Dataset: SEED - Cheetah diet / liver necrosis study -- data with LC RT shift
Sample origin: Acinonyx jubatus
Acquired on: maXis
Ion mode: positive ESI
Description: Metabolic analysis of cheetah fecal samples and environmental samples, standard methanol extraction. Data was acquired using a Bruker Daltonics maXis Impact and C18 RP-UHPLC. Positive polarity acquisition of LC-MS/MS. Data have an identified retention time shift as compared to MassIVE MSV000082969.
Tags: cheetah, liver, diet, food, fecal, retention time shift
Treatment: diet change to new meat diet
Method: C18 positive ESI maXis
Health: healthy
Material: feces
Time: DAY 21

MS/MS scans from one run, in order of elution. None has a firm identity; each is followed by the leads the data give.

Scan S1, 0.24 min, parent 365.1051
365.1055 999 precursor
214.0076 107
203.0518 78 C6H12NaO6+
305.0903 27
156.0771 21
219.0830 20 C7H16NaO6+
110.0714 18
185.0406 18
172.0337 17
217.0672 15 C7H14NaO6+
169.9859 15
134.0205 15
347.0980 15
191.0419 14
-> Ion formula probably C12H22NaO11+. Likely class: Organooxygen compounds. (p = 0.73)

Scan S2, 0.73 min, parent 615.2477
615.2490 999 precursor
453.1970 208
516.1762 133
231.1327 94 C10H19N2O4+
344.1805 79 C15H26N3O6+
431.2100 77 C16H32N4NaO8+
454.1942 69
517.1830 47
232.1359 44
173.0913 39 C7H13N2O3+
439.1417 39
324.1194 30
354.1339 29
201.0857 26
-> Ion formula probably C24H40N4NaO13+. (p = 0.54)

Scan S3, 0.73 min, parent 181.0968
163.0865 999 C9H11N2O+ (loss of H2O)
181.0975 494 precursor
139.0487 118
97.9691 104
164.0885 96
113.9624 55
93.0447 50 C5H5N2+ (loss of C4H8O2)
121.0391 47 C6H5N2O+ (loss of C3H8O)
91.0545 36
153.0407 29
136.9533 28
135.0300 27
141.9563 27
135.0895 26
-> Ion formula probably C9H13N2O2+. Possibly formed in the source. (p = 0.54)

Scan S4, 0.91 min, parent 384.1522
152.0564 999 C5H6N5O+
268.1012 131
99.0445 119 C5H7O2+
153.0583 98
117.0547 87 C5H9O3+
178.0731 81
171.0780 58
313.2081 58
141.1008 42
136.0755 41 C8H10NO+
-> Ion formula probably C15H22N5O7+. Likely class: Purine nucleosides. (p = 0.66).
Ranked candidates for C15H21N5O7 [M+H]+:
Nc1nc2c(ncn2C2CC(O)C(CO)O2)c(=O)n1C1CC(O)C(CO)O1 (in silico) (14%)
other (86%)

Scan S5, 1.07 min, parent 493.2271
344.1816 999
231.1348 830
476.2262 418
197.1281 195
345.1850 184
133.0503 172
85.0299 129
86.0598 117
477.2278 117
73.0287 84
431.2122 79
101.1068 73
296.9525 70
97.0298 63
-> Fragments with one fitting formula: 133.0503 C6H5N4+, 101.1068 C5H13N2+, 86.0598 C4H8NO+, 73.0287 C3H5O2+. No formula scored well. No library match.

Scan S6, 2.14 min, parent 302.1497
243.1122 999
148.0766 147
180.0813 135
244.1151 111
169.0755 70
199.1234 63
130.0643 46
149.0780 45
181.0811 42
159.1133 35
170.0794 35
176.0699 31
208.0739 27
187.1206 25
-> Formula candidates: C16H20N3O3+ (42% of fragment height). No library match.

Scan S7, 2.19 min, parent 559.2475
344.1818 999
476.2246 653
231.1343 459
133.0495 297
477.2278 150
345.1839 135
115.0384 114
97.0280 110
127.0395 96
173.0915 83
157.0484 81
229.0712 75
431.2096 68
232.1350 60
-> Fragments with one fitting formula: 173.0915 C7H13N2O3+, 133.0495 C5H9O4+, 115.0384 C5H7O3+, 97.0280 C5H5O2+. No formula scored well. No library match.

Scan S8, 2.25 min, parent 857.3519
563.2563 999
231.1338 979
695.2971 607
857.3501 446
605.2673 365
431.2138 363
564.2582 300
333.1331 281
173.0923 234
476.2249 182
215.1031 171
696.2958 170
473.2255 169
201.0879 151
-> Neutral losses: C6H10O5 to 695.2971. Fragments with one fitting formula: 173.0923 C7H13N2O3+. No formula scored well. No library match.

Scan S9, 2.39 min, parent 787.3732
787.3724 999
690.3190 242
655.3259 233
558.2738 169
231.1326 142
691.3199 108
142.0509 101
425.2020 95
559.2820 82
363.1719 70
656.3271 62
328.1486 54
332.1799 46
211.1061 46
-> No formula scored well. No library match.

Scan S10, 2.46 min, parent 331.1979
129.1019 999 C6H13N2O+
72.0794 258
84.0810 224 C5H10N+
116.0709 209 C5H10NO2+
152.0704 208 C8H10NO2+
198.0754 208 C9H12NO4+
169.0980 180
157.0974 178 C7H13N2O2+
232.1282 163 C9H18N3O4+ (loss of C5H9NO)
70.0664 153
173.0908 152
175.1064 151
127.0877 147
215.1023 137 C9H15N2O4+
-> Ion formula probably C14H27N4O5+. (p = 0.56).
Ranked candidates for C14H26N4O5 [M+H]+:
Val-Asn-Val, CC(C)C(N)C(=O)NC(CC(N)=O)C(=O)NC(C(=O)O)C(C)C (7%)
CC(C)C(NC(=O)CNC(=O)C(NC(=O)CN)C(C)C)C(=O)O (in silico) (6%)
other (87%)

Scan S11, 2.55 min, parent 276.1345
188.0709 999 C11H10NO2+ (loss of C3H8N2O)
146.0598 606 C9H8NO+
189.0740 153
144.0799 150 C10H10N+
130.0636 97
159.0911 93 C10H11N2+
132.0824 89
118.0662 87
205.1004 79
147.0645 68
70.0646 68 C4H8N+
170.0584 62
86.0965 55 C5H12N+
195.0871 47
-> [M+H]+ of C14H17N3O3; a weak lead is Alanyl-tryptophan, CC(N)C(=O)NC(Cc1c[nH]c2ccccc12)C(=O)O or something close to it. Likely class: Carboxylic acids and derivatives. (p = 0.51).
Ranked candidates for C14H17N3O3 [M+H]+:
Alanyl-tryptophan, CC(N)C(=O)NC(Cc1c[nH]c2ccccc12)C(=O)O (51%)
other (49%)

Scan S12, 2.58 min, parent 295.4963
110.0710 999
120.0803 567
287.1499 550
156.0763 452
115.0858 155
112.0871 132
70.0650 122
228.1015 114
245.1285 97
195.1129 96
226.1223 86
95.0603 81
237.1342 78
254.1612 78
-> Fragments with one fitting formula: 95.0603 C5H7N2+, 70.0650 C4H8N+. No formula scored well. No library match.

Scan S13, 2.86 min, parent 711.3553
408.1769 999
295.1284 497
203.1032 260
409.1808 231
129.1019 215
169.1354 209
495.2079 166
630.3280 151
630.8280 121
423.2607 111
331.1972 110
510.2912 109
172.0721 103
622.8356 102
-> Fragments with one fitting formula: 129.1019 C6H13N2O+. No formula scored well. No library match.

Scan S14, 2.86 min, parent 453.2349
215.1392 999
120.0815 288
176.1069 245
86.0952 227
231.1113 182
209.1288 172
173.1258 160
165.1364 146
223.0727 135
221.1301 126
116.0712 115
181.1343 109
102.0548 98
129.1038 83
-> Fragments with one fitting formula: 102.0548 C4H8NO2+. No formula scored well. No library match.

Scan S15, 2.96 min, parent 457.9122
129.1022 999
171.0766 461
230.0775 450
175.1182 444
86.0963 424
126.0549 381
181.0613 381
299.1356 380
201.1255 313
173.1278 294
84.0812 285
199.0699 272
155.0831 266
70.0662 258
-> Fragments with one fitting formula: 171.0766 C7H11N2O3+, 129.1022 C6H13N2O+, 126.0549 C6H8NO2+, 86.0963 C5H12N+, 84.0812 C5H10N+. No formula scored well. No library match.

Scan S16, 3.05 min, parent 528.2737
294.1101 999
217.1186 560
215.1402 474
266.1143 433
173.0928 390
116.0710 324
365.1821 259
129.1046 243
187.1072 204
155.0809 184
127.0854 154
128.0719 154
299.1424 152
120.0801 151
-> Fragments with one fitting formula: 155.0809 C7H11N2O2+, 120.0801 C8H10N+, 116.0710 C5H10NO2+. No formula scored well. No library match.

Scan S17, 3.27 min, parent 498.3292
187.1068 999 C8H15N2O3+
86.0968 433 C5H12N+
185.1635 389
213.1587 389 C11H21N2O2+
136.0752 264 C8H10NO+
120.0808 248 C8H10N+
129.1026 221 C6H13N2O+
110.0706 200 C5H8N3+
116.0691 194
173.0925 189 C7H13N2O3+
183.1480 184
155.0826 138
72.0815 128 C4H10N+
214.1680 107
-> Ion formula probably C24H44N5O6+. (p = 0.55)

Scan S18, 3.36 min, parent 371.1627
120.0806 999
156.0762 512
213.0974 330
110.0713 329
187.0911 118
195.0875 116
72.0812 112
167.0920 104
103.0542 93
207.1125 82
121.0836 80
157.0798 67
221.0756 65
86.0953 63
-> Fragments with one fitting formula: 156.0762 C6H10N3O2+, 120.0806 C8H10N+, 110.0713 C5H8N3+, 103.0542 C8H7+, 72.0812 C4H10N+. No formula scored well. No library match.

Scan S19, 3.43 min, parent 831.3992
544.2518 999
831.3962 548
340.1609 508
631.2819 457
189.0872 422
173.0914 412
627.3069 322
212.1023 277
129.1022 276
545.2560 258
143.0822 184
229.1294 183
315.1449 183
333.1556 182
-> Fragments with one fitting formula: 173.0914 C7H13N2O3+, 129.1022 C6H13N2O+. No formula scored well. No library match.

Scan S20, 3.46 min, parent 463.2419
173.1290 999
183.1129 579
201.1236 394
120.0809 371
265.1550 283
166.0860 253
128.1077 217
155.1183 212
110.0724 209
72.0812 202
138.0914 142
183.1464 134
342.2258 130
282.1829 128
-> Fragments with one fitting formula: 138.0914 C8H12NO+, 120.0809 C8H10N+, 72.0812 C4H10N+. No formula scored well. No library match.

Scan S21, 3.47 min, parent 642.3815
187.1073 999 C8H15N2O3+
325.1876 608 C15H25N4O4+
586.3313 450 C26H46N6O9+•
242.1496 365 C11H20N3O3+
214.1558 328
343.1986 314 C17H29NO6+•
343.1631 288
101.0701 220 C4H9N2O+
129.1017 204 C6H13N2O+
197.1280 177 C10H17N2O2+
215.1033 161
326.1758 147 C20H24NO3+
86.0955 131 C5H12N+
587.3304 128
-> C29H52N7O9+; most likely C29H51N7O9 as [M+H]+. No structure assigned. This scan alone may not settle the call. (p = 0.80)

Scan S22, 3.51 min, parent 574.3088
187.1443 999 C9H19N2O2+
86.0955 211 C5H12N+
344.1224 200
259.0926 143 C10H15N2O6+
188.1470 134
147.1134 130 C6H15N2O2+
231.0973 116 C9H15N2O5+
215.1393 111 C10H19N2O3+
142.1241 99
327.0950 82
312.1599 76 C19H22NO3+
260.1968 74 C12H26N3O3+
354.1673 73
373.2781 73
-> C25H44N5O10+; most likely C25H43N5O10 as [M+H]+. No structure assigned. This scan alone may not settle the call. (p = 0.89)

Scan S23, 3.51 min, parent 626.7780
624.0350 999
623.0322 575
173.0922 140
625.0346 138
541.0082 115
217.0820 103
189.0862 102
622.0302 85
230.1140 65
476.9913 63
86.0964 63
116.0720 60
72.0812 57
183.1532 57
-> Fragments with one fitting formula: 173.0922 C7H13N2O3+, 86.0964 C5H12N+, 72.0812 C4H10N+. No formula scored well. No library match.

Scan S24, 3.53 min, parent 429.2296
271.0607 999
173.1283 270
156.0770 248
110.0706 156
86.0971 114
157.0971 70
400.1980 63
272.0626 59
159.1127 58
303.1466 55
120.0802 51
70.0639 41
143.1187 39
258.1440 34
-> Fragments with one fitting formula: 173.1283 C8H17N2O2+, 159.1127 C7H15N2O2+, 157.0971 C7H13N2O2+, 156.0770 C6H10N3O2+, 120.0802 C8H10N+, 110.0706 C5H8N3+. No formula scored well. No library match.

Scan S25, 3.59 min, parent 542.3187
229.1548 999 C11H21N2O3+
201.0870 209 C8H13N2O4+
173.0923 160 C7H13N2O3+
230.1575 156
70.0650 109 C4H8N+
86.0966 89 C5H12N+
183.0771 62 C8H11N2O3+
215.1400 58
217.1380 57
183.1492 45 C10H19N2O+
155.0814 41 C7H11N2O2+
342.2367 37
201.1223 37
187.1075 34
-> C25H44N5O8+; most likely C25H43N5O8 as [M+H]+. No structure assigned. (p = 0.79)

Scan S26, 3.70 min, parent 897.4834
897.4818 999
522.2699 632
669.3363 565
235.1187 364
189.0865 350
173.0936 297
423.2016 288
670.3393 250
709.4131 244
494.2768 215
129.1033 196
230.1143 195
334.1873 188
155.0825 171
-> No formula scored well. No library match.

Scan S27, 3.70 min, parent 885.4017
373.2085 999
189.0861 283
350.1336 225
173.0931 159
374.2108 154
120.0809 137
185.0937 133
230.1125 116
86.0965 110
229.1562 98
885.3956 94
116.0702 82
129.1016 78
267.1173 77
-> Fragments with one fitting formula: 120.0809 C8H10N+, 116.0702 C5H10NO2+, 86.0965 C5H12N+. No formula scored well. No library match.

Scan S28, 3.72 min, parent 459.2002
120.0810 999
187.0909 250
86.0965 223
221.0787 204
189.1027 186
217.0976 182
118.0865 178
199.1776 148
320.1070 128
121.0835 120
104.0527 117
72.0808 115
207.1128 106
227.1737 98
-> Fragments with one fitting formula: 120.0810 C8H10N+, 118.0865 C5H12NO2+, 86.0965 C5H12N+, 72.0808 C4H10N+. No formula scored well. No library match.

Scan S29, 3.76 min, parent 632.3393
274.1186 999 C14H16N3O3+
246.1249 209 C15H18O3+•
165.0910 171 C10H13O2+
275.1213 169
318.1800 166 C17H24N3O3+
387.2027 161 C20H27N4O4+
187.0875 138
227.1743 132 C12H23N2O2+
199.0699 120 C6H9N5O3+•
247.1312 114 C13H17N3O2+•
173.0920 92 C7H13N2O3+
533.2653 87
128.0726 79
132.0804 76 C9H10N+
-> [M+H]+ of C30H45N7O8; a weak lead is CCC(C)C(NC(=O)C(CC(C)C)NC(=O)C(Cc1c[nH]c2ccccc12)NC(=O)C(N)CO)C(=O)NC(CC(N)=O)C(=O)O or something close to it. This scan alone may not settle the call. (p = 0.50).
Ranked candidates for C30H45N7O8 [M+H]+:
CCC(C)C(NC(=O)C(CC(C)C)NC(=O)C(Cc1c[nH]c2ccccc12)NC(=O)C(N)CO)C(=O)NC(CC(N)=O)C(=O)O (9%)
CC(C)CC(NC(=O)C(CC(C)C)NC(=O)C(Cc1c[nH]c2ccccc12)NC(=O)C(N)CO)C(=O)NC(CC(N)=O)C(=O)O (in silico) (3%)
other (88%)
